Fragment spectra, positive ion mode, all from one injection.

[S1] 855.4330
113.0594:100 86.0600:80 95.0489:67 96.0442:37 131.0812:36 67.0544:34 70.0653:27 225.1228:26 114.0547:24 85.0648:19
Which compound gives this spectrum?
Tentative composition C39H63N6O15+. (p = 0.51). RT = 3.3 min.
Peaks: 67.0544 = C5H7+ | 70.0653 = C4H8N+ | 85.0648 = C5H9O+ | 86.0600 = C4H8NO+ | 95.0489 = C6H7O+ | 96.0442 = C5H6NO+ | 113.0594 = C6H9O2+ | 114.0547 = C5H8NO2+ | 131.0812 = C5H11N2O2+ | 225.1228 = C11H17N2O3+

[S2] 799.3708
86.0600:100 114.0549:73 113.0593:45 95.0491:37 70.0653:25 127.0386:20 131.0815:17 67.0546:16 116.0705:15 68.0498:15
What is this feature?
By mass alone: 131.0815 C5H11N2O2+, 127.0386 C6H7O3+, 116.0705 C5H10NO2+, 114.0549 C5H8NO2+, 113.0593 C6H9O2+, 95.0491 C6H7O+, 86.0600 C4H8NO+, 70.0653 C4H8N+, 68.0498 C4H6N+, 67.0546 C5H7+. Commonly read as 70.0653 (proline immonium), though other structures fit. RT = 3.3 min

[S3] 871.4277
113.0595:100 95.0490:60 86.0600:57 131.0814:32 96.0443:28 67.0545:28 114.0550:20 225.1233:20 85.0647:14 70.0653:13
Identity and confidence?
Tentative composition C39H63N6O16+. The call may need more than this one scan. (p = 0.62). RT = 3.4 min.
Structure candidates for C39H62N6O16 [M+H]+, most likely first: CC(=O)NC(CCCN(O)C(=O)C=C(C)CCOC(=O)C(CCCN(O)C(=O)C=C(C)CCOC(=O)C(CCCN(O)C(=O)C=C(C)CCO)NC(C)=O)NC(C)=O)C(=O)O (in silico) 0.12 | none of these 0.88
Peaks: 67.0545 = C5H7+ | 70.0653 = C4H8N+ | 85.0647 = C5H9O+ | 86.0600 = C4H8NO+ | 95.0490 = C6H7O+ | 96.0443 = C5H6NO+ | 113.0595 = C6H9O2+ | 114.0550 = C5H8NO2+ | 131.0814 = C5H11N2O2+ | 225.1233 = C11H17N2O3+

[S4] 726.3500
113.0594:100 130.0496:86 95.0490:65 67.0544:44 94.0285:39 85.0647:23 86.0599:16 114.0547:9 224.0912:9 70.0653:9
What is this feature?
Tentative composition C33H52N5O13+. (p = 0.58). RT = 3.4 min.
Peaks: 67.0544 = C5H7+ | 70.0653 = C4H8N+ | 85.0647 = C5H9O+ | 86.0599 = C4H8NO+ | 94.0285 = C5H4NO+ | 95.0490 = C6H7O+ | 113.0594 = C6H9O2+ | 114.0547 = C5H8NO2+ | 130.0496 = C5H8NO3+ | 224.0912 = C11H14NO4+

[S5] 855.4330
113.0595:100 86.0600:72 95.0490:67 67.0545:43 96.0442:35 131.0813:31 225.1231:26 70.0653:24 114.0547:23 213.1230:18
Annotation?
Tentative composition C39H63N6O15+. (p = 0.51). RT = 3.4 min.
Peaks: 67.0545 = C5H7+ | 70.0653 = C4H8N+ | 86.0600 = C4H8NO+ | 95.0490 = C6H7O+ | 96.0442 = C5H6NO+ | 113.0595 = C6H9O2+ | 114.0547 = C5H8NO2+ | 131.0813 = C5H11N2O2+ | 213.1230 = C10H17N2O3+ | 225.1231 = C11H17N2O3+

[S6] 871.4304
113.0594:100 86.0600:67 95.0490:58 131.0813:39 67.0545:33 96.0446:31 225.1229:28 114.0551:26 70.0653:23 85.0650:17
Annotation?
By mass alone: 131.0813 C5H11N2O2+, 114.0551 C5H8NO2+, 113.0594 C6H9O2+, 96.0446 C5H6NO+, 95.0490 C6H7O+, 86.0600 C4H8NO+, 85.0650 C5H9O+, 70.0653 C4H8N+, 67.0545 C5H7+. Commonly read as 70.0653 (proline immonium), though other structures fit. RT = 3.4 min

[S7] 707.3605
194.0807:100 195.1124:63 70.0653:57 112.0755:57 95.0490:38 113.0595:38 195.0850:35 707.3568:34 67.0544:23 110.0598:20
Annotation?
By mass alone: 113.0595 C6H9O2+, 112.0755 C6H10NO+, 110.0598 C6H8NO+, 95.0490 C6H7O+, 70.0653 C4H8N+, 67.0544 C5H7+. Commonly read as 70.0653 (proline immonium), though other structures fit. RT = 3.4 min

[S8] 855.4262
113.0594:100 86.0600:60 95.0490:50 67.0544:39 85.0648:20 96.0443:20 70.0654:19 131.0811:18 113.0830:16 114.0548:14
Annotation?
By mass alone: 131.0811 C5H11N2O2+, 114.0548 C5H8NO2+, 113.0594 C6H9O2+, 96.0443 C5H6NO+, 95.0490 C6H7O+, 86.0600 C4H8NO+, 85.0648 C5H9O+, 70.0654 C4H8N+, 67.0544 C5H7+. Commonly read as 70.0654 (proline immonium), though other structures fit. RT = 3.5 min

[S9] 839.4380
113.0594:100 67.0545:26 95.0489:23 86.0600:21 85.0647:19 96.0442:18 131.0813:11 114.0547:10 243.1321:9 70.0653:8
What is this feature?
By mass alone: 131.0813 C5H11N2O2+, 114.0547 C5H8NO2+, 113.0594 C6H9O2+, 96.0442 C5H6NO+, 95.0489 C6H7O+, 86.0600 C4H8NO+, 85.0647 C5H9O+, 70.0653 C4H8N+, 67.0545 C5H7+. RT = 3.5 min

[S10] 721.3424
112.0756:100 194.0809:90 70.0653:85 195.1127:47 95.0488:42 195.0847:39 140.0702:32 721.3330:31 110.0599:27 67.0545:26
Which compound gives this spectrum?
By mass alone: 140.0702 C7H10NO2+, 112.0756 C6H10NO+, 110.0599 C6H8NO+, 95.0488 C6H7O+, 70.0653 C4H8N+, 67.0545 C5H7+. Commonly read as 70.0653 (proline immonium), though other structures fit. RT = 3.5 min

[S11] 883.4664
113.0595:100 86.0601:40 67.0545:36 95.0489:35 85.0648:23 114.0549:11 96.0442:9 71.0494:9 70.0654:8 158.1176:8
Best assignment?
By mass alone: 158.1176 C8H16NO2+, 114.0549 C5H8NO2+, 113.0595 C6H9O2+, 96.0442 C5H6NO+, 95.0489 C6H7O+, 86.0601 C4H8NO+, 85.0648 C5H9O+, 71.0494 C4H7O+, 70.0654 C4H8N+, 67.0545 C5H7+. RT = 3.5 min

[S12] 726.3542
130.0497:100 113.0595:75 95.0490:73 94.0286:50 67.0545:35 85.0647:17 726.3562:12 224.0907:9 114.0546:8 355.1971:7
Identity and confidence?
Tentative composition C33H52N5O13+. (p = 0.58). RT = 3.6 min.
Peaks: 67.0545 = C5H7+ | 85.0647 = C5H9O+ | 94.0286 = C5H4NO+ | 95.0490 = C6H7O+ | 113.0595 = C6H9O2+ | 114.0546 = C5H8NO2+ | 130.0497 = C5H8NO3+ | 224.0907 = C11H14NO4+ | 355.1971 = C16H27N4O5+ | 726.3562 = precursor

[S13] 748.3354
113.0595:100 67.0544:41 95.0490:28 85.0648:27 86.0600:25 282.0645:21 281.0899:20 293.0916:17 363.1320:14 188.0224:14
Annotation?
By mass alone: 113.0595 C6H9O2+, 95.0490 C6H7O+, 86.0600 C4H8NO+, 85.0648 C5H9O+, 67.0544 C5H7+. RT = 3.6 min

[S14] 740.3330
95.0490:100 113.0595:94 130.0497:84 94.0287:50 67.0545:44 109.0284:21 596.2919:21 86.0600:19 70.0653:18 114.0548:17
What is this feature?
Formula candidates: C32H54NO18+ 0.71. Assuming C32H54NO18+: fragment formulas: 596.2919 C26H46NO14+, 113.0595 C6H9O2+, 109.0284 C6H5O2+, 95.0490 C6H7O+, 67.0545 C5H7+. RT = 3.7 min

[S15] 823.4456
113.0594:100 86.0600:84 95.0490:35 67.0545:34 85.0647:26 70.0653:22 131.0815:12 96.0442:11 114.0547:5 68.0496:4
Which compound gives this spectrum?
By mass alone: 131.0815 C5H11N2O2+, 114.0547 C5H8NO2+, 113.0594 C6H9O2+, 96.0442 C5H6NO+, 95.0490 C6H7O+, 86.0600 C4H8NO+, 85.0647 C5H9O+, 70.0653 C4H8N+, 67.0545 C5H7+. Commonly read as 70.0653 (proline immonium), though other structures fit. RT = 3.7 min

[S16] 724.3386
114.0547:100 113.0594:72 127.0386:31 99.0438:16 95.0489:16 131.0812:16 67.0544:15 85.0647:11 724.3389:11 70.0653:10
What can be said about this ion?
Formula candidates: C33H50N5O13+ 0.13. By mass alone: 131.0812 C5H11N2O2+, 127.0386 C6H7O3+, 114.0547 C5H8NO2+, 113.0594 C6H9O2+, 99.0438 C5H7O2+, 95.0489 C6H7O+, 85.0647 C5H9O+, 70.0653 C4H8N+, 67.0544 C5H7+. RT = 3.7 min

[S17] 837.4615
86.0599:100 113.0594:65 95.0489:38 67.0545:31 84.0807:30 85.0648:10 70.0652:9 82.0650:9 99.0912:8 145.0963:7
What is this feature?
By mass alone: 145.0963 C6H13N2O2+, 113.0594 C6H9O2+, 99.0912 C5H11N2+, 95.0489 C6H7O+, 86.0599 C4H8NO+, 85.0648 C5H9O+, 84.0807 C5H10N+, 82.0650 C5H8N+, 70.0652 C4H8N+, 67.0545 C5H7+. Commonly read as 84.0807 (lysine or pipecolate immonium), though other structures fit. RT = 3.7 min

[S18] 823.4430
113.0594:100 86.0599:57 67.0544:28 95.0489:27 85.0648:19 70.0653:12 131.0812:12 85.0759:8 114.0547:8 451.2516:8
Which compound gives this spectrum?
By mass alone: 131.0812 C5H11N2O2+, 114.0547 C5H8NO2+, 113.0594 C6H9O2+, 95.0489 C6H7O+, 86.0599 C4H8NO+, 85.0759 C4H9N2+, 85.0648 C5H9O+, 70.0653 C4H8N+, 67.0544 C5H7+. RT = 3.8 min

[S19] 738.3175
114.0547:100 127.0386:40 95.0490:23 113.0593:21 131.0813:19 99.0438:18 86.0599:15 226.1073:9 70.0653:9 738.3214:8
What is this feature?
By mass alone: 131.0813 C5H11N2O2+, 127.0386 C6H7O3+, 114.0547 C5H8NO2+, 113.0593 C6H9O2+, 99.0438 C5H7O2+, 95.0490 C6H7O+, 86.0599 C4H8NO+, 70.0653 C4H8N+. RT = 3.8 min

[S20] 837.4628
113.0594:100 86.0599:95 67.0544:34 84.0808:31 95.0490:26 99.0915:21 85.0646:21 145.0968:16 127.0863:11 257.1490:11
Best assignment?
By mass alone: 145.0968 C6H13N2O2+, 127.0863 C6H11N2O+, 113.0594 C6H9O2+, 99.0915 C5H11N2+, 95.0490 C6H7O+, 86.0599 C4H8NO+, 85.0646 C5H9O+, 84.0808 C5H10N+, 67.0544 C5H7+. Commonly read as 84.0808 (lysine or pipecolate immonium), though other structures fit. RT = 3.8 min

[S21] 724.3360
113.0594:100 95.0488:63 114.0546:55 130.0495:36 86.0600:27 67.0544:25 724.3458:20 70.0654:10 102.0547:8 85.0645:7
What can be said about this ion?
Formula candidates: C32H54NO17+ 0.70; C45H46N3O6+ 0.11. Assuming C32H54NO17+: fragments: 113.0594 C6H9O2+, 95.0488 C6H7O+, 85.0645 C5H9O+, 67.0544 C5H7+. RT = 3.9 min

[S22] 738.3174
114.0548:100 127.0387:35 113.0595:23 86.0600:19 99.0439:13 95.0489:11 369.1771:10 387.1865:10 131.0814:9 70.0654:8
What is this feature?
By mass alone: 131.0814 C5H11N2O2+, 127.0387 C6H7O3+, 114.0548 C5H8NO2+, 113.0595 C6H9O2+, 99.0439 C5H7O2+, 95.0489 C6H7O+, 86.0600 C4H8NO+, 70.0654 C4H8N+. RT = 3.9 min

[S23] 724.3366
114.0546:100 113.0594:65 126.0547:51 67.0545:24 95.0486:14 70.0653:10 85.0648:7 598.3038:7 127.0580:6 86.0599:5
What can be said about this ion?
Formula candidates: C32H54NO17+ 0.89. Assuming C32H54NO17+: assigned ions: 598.3038 C26H48NO14+, 113.0594 C6H9O2+, 95.0486 C6H7O+, 85.0648 C5H9O+, 67.0545 C5H7+. RT = 4.0 min

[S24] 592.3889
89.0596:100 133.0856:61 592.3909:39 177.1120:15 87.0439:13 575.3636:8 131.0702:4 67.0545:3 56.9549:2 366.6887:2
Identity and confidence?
C26H58NO13+; most likely C26H54O13 as [M+NH4]+. No structure assigned. Class: Organooxygen compounds. (p = 0.75). RT = 4.0 min.
Structure candidates for C26H54O13 [M+NH4]+, most likely first: CCOCCOCCOCCOCCOCCOCCOCCOCCOCCOCCOCCOCCO 0.30 | OCCOCCOCCOCCOCCOCCCCOCCOCCOCCOCCOCCOCCO 0.05 | none of these 0.65
Peaks: 87.0439 = C4H7O2+ | 89.0596 = C4H9O2+ | 133.0856 = C6H13O3+ | 177.1120 = C8H17O4+ | 575.3636 = C26H55O13+ | 592.3909 = precursor

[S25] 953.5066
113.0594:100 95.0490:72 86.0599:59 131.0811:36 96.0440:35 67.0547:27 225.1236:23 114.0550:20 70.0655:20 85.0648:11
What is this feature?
By mass alone: 131.0811 C5H11N2O2+, 114.0550 C5H8NO2+, 113.0594 C6H9O2+, 96.0440 C5H6NO+, 95.0490 C6H7O+, 86.0599 C4H8NO+, 85.0648 C5H9O+, 70.0655 C4H8N+, 67.0547 C5H7+. Commonly read as 70.0655 (proline immonium), though other structures fit. RT = 4.2 min

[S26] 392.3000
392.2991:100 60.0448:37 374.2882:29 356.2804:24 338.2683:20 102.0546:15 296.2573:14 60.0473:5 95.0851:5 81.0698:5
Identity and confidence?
C20H42NO6+; most likely C20H41NO6 as [M+H]+. No structure assigned. (p = 0.86). RT = 4.2 min.
Peaks: 60.0448 = C2H6NO+ | 81.0698 = C6H9+ | 95.0851 = C7H11+ | 102.0546 = C4H8NO2+ | 296.2573 = C18H34NO2+ | 338.2683 = C20H36NO3+ | 374.2882 = C20H40NO5+ | 392.2991 = precursor

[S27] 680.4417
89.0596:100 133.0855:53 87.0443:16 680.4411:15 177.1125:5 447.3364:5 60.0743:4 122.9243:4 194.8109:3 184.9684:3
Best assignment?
C30H66NO15+; most likely C30H62O15 as [M+NH4]+. No structure assigned. Class: Organooxygen compounds. (p = 0.86). RT = 4.2 min.
Structure candidates for C30H62O15 [M+NH4]+, most likely first: CCOCCOCCOCCOCCOCCOCCOCCOCCOCCOCCOCCOCCOCCOCCO 0.43 | OCCOCCOCCOCCOCCOCCOCCCCOCCOCCOCCOCCOCCOCCOCCO 0.17 | none of these 0.40
Peaks: 87.0443 = C4H7O2+ | 89.0596 = C4H9O2+ | 133.0855 = C6H13O3+ | 177.1125 = C8H17O4+ | 680.4411 = precursor

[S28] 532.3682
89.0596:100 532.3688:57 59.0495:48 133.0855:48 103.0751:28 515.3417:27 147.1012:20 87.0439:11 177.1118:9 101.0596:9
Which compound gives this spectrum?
C24H54NO11+; most likely C24H50O11 as [M+NH4]+. No structure assigned. Class: Organooxygen compounds. (p = 0.89). RT = 4.3 min.
Structure candidates for C24H50O11 [M+NH4]+, most likely first: COCCOCCOCCOCCOCCOCCOCCOCCOCCOCCOC(C)C 0.17 | none of these 0.83
Peaks: 59.0495 = C3H7O+ | 87.0439 = C4H7O2+ | 89.0596 = C4H9O2+ | 101.0596 = C5H9O2+ | 103.0751 = C5H11O2+ | 133.0855 = C6H13O3+ | 147.1012 = C7H15O3+ | 177.1118 = C8H17O4+ | 515.3417 = C24H51O11+ | 532.3688 = precursor

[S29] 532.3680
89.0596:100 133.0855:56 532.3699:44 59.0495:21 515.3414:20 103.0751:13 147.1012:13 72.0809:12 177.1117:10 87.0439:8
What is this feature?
C24H54NO11+; most likely C24H50O11 as [M+NH4]+. No structure assigned. Class: Organooxygen compounds. (p = 0.88). RT = 4.4 min.
Structure candidates for C24H50O11 [M+NH4]+, most likely first: COCCOCCOCCOCCOCCOCCOCCOCCOCCOCCOC(C)C 0.17 | none of these 0.83
Peaks: 59.0495 = C3H7O+ | 87.0439 = C4H7O2+ | 89.0596 = C4H9O2+ | 103.0751 = C5H11O2+ | 133.0855 = C6H13O3+ | 147.1012 = C7H15O3+ | 177.1117 = C8H17O4+ | 515.3414 = C24H51O11+ | 532.3699 = precursor

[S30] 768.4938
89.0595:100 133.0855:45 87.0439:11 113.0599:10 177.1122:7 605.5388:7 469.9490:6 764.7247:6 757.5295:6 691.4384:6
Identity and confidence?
C34H74NO17+; most likely C34H70O17 as [M+NH4]+. No structure assigned. Class: Organooxygen compounds. (p = 0.80). RT = 4.4 min.
Structure candidates for C34H70O17 [M+NH4]+, most likely first: CCOCCOCCOCCOCCOCCOCCOCCOCCOCCOCCOCCOCCOCCOCCOCCOCCO (in silico) 0.14 | none of these 0.86
Peaks: 87.0439 = C4H7O2+ | 89.0595 = C4H9O2+ | 113.0599 = C6H9O2+ | 133.0855 = C6H13O3+ | 177.1122 = C8H17O4+

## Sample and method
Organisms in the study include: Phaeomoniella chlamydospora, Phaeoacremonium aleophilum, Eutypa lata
Instrument: Q Exactive
Sample metadata: material: fungal culture extract
Data set: Fungal Siderophores
Accession: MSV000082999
